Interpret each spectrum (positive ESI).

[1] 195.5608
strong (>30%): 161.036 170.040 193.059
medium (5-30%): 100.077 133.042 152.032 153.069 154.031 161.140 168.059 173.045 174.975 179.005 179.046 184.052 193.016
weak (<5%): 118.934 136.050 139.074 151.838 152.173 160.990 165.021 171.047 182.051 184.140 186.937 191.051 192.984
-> No confident formula. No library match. Eluted at 5.4 min.

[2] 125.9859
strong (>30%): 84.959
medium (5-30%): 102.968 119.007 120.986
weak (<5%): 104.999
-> Probably not a sample metabolite as such: calcium adduct ion, CaC3H4NO2+. Eluted at 5.7 min.

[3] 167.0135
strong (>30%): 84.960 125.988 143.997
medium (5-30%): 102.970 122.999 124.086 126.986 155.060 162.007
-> Probably not a sample metabolite as such: manganese adduct ion, MnC6H10NO+. Eluted at 5.7 min.

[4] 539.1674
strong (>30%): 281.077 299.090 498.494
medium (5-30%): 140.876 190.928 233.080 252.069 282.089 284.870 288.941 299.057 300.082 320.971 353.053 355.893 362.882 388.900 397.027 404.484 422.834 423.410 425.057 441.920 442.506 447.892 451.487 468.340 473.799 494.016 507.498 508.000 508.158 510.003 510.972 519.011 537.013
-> Ion formula probably C30H28NaO8+. A better scan would help confirm this. Much of the strong signal is not assigned to this ion. Eluted at 5.8 min.

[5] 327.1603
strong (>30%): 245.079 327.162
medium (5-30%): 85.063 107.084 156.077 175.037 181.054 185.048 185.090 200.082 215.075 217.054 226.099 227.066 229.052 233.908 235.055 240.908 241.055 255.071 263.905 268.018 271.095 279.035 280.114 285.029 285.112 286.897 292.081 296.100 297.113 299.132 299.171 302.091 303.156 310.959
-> Ion formula probably C20H23O4+. A better scan would help confirm this. Eluted at 5.9 min.

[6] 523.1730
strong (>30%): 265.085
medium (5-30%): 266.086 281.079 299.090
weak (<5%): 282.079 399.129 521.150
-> Ranked ion formulas (unconfirmed): C20H31N2O14+ 0.17. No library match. Eluted at 6.1 min.

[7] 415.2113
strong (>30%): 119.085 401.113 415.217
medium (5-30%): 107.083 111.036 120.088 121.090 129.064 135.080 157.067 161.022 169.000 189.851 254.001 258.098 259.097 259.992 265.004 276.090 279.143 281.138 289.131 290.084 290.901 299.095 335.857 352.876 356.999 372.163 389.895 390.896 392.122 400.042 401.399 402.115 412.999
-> Ion formula probably C24H31O6+. Eluted at 6.1 min.

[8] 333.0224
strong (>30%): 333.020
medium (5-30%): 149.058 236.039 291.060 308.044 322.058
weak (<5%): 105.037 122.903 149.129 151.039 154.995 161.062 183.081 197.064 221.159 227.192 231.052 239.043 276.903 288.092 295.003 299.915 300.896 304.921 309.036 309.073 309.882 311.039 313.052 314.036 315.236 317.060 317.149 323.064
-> Ion formula probably C14H9ClF2N2NaO2+. A better scan would help confirm this. Eluted at 6.1 min.

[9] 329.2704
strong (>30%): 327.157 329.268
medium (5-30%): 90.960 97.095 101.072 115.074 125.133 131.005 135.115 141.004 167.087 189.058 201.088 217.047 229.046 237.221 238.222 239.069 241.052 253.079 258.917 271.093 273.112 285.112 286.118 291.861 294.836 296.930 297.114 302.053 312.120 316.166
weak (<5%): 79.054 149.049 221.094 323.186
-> By mass alone: 125.133 C9H17+, 101.072 C4H9N2O+, 79.054 C6H7+. No confident formula. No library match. Eluted at 6.3 min.

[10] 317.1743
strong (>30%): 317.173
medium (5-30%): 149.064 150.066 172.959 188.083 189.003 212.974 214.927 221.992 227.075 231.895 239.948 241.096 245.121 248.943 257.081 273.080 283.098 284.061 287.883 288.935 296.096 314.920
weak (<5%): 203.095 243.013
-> Ion formula probably C17H26NaO4+. A better scan would help confirm this. Much of the strong signal is not assigned to this ion. Eluted at 6.3 min.

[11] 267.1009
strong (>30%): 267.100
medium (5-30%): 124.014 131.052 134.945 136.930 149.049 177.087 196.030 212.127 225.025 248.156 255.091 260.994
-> Ion formula probably C15H16NaO3+. This ion alone may not settle the call. Eluted at 6.3 min.

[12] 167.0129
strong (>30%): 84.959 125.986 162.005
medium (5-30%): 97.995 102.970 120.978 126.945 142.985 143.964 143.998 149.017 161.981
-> Reads as inorganic or metal-containing ion. Eluted at 6.5 min.

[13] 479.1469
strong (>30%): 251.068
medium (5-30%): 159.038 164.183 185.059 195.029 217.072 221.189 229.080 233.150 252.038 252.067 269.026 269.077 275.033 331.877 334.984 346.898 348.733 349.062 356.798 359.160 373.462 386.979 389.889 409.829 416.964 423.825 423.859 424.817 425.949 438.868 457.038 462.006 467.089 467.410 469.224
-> Ion formula probably C28H24NaO6+. A better scan would help confirm this. Much of the strong signal is not assigned to this ion. Eluted at 6.6 min.

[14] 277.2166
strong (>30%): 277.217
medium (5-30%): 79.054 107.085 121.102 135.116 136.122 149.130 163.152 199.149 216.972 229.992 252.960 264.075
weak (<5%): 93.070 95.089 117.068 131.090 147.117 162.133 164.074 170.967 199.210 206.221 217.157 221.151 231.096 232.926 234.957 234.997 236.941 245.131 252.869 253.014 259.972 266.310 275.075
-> Composition C18H29O2+; not identified further. Eluted at 6.8 min.

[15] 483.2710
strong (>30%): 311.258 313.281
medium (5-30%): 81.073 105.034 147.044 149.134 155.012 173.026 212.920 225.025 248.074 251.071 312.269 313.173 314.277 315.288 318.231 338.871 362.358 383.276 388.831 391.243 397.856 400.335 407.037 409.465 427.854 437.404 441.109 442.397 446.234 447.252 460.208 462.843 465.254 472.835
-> Composition C22H44O9P+; not identified further. A better scan would help confirm this. Eluted at 7.3 min.

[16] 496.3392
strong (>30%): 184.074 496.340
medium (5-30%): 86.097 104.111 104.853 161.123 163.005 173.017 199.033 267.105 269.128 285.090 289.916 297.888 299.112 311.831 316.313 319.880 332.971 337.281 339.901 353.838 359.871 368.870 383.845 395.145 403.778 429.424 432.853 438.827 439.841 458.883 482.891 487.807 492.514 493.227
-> Ion formula probably C24H51NO7P+. Much of the strong signal is not assigned to this ion. Eluted at 7.3 min.

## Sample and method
Sample origin: Citrus sinensis
Mass spectrometer: maXis 4G
Preparation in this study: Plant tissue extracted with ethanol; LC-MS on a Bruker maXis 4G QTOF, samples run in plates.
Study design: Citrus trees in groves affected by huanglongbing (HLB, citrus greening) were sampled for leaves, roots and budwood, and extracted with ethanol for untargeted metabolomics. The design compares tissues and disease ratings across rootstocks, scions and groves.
Strain: Parson Brown
Hlb disease rating: 2
Health: Survivor
Genotype: rootstock: Sour Orange
Material: Leaf
Title: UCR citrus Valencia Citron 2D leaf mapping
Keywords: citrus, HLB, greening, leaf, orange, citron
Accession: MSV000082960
